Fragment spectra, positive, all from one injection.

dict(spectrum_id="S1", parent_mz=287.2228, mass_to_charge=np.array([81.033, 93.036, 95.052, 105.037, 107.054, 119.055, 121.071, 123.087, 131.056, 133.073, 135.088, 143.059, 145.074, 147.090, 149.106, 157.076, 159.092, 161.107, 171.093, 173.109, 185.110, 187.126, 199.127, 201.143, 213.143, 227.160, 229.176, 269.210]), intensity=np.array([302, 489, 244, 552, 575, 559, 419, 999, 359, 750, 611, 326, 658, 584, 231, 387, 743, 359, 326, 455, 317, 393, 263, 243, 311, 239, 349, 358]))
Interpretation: Low-mass fragments fit 161.107 C10H13N2+, 159.092 C10H11N2+, 157.076 C10H9N2+, 81.033 C5H5O+. Possible markers: 159.092 (tryptophan immonium). RT 5.2 min.

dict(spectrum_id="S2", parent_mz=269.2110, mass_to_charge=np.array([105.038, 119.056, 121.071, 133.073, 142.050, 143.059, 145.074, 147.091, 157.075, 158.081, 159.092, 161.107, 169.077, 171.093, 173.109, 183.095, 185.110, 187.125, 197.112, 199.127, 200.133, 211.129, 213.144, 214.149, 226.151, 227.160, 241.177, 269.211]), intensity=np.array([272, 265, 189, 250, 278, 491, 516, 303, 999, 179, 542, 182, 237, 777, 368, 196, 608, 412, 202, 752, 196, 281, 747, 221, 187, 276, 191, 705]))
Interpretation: Not annotated. RT 5.2 min.

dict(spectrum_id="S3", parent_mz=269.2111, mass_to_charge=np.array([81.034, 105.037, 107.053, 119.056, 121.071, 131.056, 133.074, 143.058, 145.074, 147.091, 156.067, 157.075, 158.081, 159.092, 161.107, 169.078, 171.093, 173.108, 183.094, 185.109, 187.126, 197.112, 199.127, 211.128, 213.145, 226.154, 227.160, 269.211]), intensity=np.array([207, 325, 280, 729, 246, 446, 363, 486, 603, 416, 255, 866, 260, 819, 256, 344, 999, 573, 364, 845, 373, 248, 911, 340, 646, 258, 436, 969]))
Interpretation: Low-mass fragments fit 81.034 C5H5O+. RT 5.2 min.

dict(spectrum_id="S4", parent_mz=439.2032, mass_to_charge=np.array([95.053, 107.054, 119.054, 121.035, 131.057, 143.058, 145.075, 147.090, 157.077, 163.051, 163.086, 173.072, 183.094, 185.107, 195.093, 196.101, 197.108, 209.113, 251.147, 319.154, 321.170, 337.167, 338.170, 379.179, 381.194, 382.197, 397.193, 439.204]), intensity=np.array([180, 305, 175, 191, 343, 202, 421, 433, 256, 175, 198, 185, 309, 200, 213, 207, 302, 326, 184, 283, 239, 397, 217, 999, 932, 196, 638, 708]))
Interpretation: Losses from the precursor: C2H2O to 397.193. Low-mass fragments fit 145.075 C9H9N2+. RT 5.3 min.

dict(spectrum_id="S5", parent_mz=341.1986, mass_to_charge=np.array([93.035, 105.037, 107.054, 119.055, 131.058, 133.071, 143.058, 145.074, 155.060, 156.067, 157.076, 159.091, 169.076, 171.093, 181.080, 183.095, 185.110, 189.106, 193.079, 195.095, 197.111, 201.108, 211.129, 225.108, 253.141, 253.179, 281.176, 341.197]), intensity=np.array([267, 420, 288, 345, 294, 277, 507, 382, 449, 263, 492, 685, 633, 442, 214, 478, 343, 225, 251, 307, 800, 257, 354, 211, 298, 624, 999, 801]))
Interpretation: Low-mass fragments fit 159.091 C10H11N2+, 157.076 C10H9N2+. Possible markers: 159.091 (tryptophan immonium). RT 5.3 min.

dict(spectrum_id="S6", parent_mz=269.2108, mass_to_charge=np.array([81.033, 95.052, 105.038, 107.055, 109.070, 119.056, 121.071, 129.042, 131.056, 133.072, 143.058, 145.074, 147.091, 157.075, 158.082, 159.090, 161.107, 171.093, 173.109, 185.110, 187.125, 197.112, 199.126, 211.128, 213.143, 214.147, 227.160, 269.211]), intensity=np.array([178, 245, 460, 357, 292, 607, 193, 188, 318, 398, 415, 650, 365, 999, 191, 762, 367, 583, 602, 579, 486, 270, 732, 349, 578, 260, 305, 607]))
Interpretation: Low-mass fragments fit 81.033 C5H5O+. RT 5.3 min.

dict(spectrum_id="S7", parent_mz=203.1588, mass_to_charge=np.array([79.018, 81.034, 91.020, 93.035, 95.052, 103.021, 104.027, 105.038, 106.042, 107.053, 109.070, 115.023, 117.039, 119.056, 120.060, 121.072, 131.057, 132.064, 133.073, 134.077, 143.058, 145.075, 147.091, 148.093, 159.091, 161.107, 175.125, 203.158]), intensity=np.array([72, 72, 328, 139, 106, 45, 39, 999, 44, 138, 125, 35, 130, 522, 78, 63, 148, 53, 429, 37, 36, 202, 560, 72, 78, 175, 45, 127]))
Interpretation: No annotation. RT 5.3 min.

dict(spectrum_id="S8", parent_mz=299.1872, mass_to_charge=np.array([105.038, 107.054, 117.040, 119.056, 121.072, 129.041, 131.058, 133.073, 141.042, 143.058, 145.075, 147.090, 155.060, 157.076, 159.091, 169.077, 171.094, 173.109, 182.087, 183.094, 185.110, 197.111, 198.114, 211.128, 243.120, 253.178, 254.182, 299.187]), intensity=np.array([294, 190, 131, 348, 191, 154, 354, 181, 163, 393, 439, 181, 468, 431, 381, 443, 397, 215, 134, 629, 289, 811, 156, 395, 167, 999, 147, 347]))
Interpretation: Low-mass fragments fit 169.077 C11H9N2+, 159.091 C10H11N2+, 157.076 C10H9N2+. Possible markers: 159.091 (tryptophan immonium). RT 5.3 min.

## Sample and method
Species: Sarcophyton glaucum
Mass spectrometer: maXis
Preparation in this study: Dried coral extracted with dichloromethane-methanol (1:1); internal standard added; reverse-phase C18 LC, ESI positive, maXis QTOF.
Latitude and longitude as deposited: 6.98 N, 134.22 E
Material: soft coral tissue, dried
Extract: dichloromethane-methanol (1:1)
Method: C18 reverse phase, ESI positive, maXis
Genotype: clade F
Study: Sarcophyton coral samples from Palau
